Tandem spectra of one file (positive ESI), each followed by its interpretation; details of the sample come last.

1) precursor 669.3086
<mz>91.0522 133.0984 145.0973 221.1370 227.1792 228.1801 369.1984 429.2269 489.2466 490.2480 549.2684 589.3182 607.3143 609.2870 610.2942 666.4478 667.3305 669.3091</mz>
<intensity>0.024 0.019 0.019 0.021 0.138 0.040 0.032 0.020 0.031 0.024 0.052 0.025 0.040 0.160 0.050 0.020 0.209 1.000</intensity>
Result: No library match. No confident formula. RT = 346 s

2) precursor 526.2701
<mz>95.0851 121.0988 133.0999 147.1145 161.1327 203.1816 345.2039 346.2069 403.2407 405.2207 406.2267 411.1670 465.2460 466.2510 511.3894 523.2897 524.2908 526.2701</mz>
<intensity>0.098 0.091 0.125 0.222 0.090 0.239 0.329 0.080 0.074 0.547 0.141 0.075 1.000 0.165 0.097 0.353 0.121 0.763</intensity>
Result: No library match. No confident formula. Small ions: 133.0999 C10H13+, 95.0851 C7H11+. RT = 349 s

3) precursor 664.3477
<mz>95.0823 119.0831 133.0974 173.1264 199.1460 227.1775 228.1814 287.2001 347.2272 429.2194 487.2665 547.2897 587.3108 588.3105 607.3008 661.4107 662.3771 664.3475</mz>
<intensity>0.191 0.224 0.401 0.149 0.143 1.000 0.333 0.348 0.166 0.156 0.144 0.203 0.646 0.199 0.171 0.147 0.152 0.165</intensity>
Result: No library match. No confident formula. RT = 347 s

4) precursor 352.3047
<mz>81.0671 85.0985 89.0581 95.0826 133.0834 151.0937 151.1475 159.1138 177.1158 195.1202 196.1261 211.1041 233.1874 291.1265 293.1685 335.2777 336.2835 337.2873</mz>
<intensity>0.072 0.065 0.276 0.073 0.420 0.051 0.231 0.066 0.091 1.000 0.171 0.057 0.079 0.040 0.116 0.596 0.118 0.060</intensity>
<ion>"" "" "" "" "" "" "C11H19+" "" "" "C8H19O5+" "" "" "" "" "" "C18H39O5+ (loss of NH3)" "" ""</ion>
Result: C18H42NO5+; most likely C18H38O5 as [M+NH4]+. No structure assigned. This scan alone may not settle the call. RT = 350 s.
Possible structures for C18H38O5 [M+NH4]+ (probability): 2-[2-[2-(2-decoxyethoxy)ethoxy]ethoxy]ethanol, CCCCCCCCCCOCCOCCOCCOCCO, p=24% | 2-[2-[2-(2-decan-4-yloxyethoxy)ethoxy]ethoxy]ethanol, CCCCCCC(CCC)OCCOCCOCCOCCO, p=4% | none of these, p=72%

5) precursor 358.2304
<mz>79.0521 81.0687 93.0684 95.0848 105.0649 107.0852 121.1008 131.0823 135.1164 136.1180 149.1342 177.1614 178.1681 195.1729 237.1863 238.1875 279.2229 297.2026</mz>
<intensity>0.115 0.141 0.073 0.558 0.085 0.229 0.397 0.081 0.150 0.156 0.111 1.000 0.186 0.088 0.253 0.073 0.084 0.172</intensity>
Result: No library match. No confident formula. Small ions: 135.1164 C10H15+, 121.1008 C9H13+, 107.0852 C8H11+, 105.0649 C3H9N2O2+, 95.0848 C7H11+, 93.0684 C7H9+, 81.0687 C6H9+. RT = 343 s

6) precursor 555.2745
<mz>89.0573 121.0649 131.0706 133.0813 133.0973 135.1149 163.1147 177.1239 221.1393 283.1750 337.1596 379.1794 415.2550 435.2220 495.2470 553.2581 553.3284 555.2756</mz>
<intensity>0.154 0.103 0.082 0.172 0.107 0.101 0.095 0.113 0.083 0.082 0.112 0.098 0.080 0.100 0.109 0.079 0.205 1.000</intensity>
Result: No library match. No confident formula. Precursor loses C2H4O2 to 495.2470. Small ions: 135.1149 C10H15+. RT = 347 s

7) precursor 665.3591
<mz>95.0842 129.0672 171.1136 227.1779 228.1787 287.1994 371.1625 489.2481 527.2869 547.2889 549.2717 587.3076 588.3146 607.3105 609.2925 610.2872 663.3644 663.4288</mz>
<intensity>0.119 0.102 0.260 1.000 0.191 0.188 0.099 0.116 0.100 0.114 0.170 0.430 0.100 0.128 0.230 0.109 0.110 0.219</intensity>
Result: Ion formula probably C31H54NO14+. What was isolated is the M+1 isotope of that ion. RT = 344 s

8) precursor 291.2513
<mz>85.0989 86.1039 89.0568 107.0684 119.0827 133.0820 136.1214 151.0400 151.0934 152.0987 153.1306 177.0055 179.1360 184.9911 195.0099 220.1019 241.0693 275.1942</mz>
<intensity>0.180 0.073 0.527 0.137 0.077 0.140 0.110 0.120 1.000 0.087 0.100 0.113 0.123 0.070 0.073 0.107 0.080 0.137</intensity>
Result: Ion formula C16H35O4+; adduct and structure open. This scan alone may not settle the call. Some main peaks are unassigned, so the spectrum may be mixed. RT = 350 s

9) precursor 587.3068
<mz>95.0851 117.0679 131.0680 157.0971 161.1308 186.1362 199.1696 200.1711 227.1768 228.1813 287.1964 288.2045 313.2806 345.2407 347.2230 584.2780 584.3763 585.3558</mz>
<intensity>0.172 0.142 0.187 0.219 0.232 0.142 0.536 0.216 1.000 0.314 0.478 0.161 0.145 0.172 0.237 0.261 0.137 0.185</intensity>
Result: Ion formula probably C29H47O12+. This scan alone may not settle the call. RT = 345 s

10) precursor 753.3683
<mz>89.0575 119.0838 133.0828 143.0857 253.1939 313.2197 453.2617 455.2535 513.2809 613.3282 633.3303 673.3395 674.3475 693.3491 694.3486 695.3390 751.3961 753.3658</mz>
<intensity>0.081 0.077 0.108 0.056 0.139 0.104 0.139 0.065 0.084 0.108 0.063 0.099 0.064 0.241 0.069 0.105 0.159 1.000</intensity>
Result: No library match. No confident formula. Small ions: 119.0838 C9H11+. RT = 349 s

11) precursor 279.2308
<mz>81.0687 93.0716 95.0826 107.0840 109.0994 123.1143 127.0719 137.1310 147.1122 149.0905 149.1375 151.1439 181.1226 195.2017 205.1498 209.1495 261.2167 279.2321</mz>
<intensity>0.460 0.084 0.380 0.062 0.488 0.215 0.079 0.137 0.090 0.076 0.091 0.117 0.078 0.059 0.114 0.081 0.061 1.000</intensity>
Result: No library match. No confident formula. Precursor loses H2O to 261.2167. Small ions: 137.1310 C10H17+, 109.0994 C8H13+, 107.0840 C8H11+, 81.0687 C6H9+. RT = 344 s

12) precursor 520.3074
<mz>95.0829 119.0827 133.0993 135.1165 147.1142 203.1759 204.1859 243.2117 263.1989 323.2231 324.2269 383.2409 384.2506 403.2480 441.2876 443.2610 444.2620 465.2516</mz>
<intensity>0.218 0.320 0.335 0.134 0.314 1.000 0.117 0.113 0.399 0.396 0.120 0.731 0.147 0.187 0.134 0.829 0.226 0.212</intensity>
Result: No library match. No confident formula. Small ions: 135.1165 C10H15+, 133.0993 C10H13+. RT = 350 s

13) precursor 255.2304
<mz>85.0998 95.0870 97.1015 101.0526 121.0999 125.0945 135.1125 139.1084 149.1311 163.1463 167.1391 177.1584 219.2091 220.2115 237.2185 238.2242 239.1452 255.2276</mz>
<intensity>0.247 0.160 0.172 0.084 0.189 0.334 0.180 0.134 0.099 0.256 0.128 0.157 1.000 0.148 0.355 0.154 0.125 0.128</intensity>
<ion>"C6H13+" "" "" "" "C9H13+" "C8H13O+" "" "" "" "" "" "" "C16H27+ (loss of 2 H2O)" "" "C16H29O+ (loss of H2O)" "" "" "C16H31O2+ (precursor)"</ion>
Result: Ion formula C16H31O2+; adduct and structure open. This scan alone may not settle the call. RT = 346 s

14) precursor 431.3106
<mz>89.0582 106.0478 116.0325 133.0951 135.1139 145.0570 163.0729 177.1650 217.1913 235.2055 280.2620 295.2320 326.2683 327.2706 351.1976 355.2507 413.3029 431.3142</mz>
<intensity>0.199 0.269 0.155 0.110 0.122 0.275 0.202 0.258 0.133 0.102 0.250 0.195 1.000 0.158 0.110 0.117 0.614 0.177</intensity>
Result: Ion formula probably C22H43N2O6+. This scan alone may not settle the call. RT = 350 s

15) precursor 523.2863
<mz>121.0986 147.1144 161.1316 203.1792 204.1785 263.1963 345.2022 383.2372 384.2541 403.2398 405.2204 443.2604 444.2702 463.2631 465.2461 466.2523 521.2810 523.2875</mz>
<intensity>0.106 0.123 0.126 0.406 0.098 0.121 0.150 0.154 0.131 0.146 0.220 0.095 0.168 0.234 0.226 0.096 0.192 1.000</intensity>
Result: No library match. No confident formula. Precursor loses C2H4O2 to 463.2631. Small ions: 161.1316 C12H17+. RT = 347 s

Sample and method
Source: Homo sapiens
MS platform: maXis impact HD
Method: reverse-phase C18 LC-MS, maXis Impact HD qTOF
Material: stool (fecal swab)
Extract: 90% ethanol-water
Dataset: American Gut Phase 1 - Metabolomics
MassIVE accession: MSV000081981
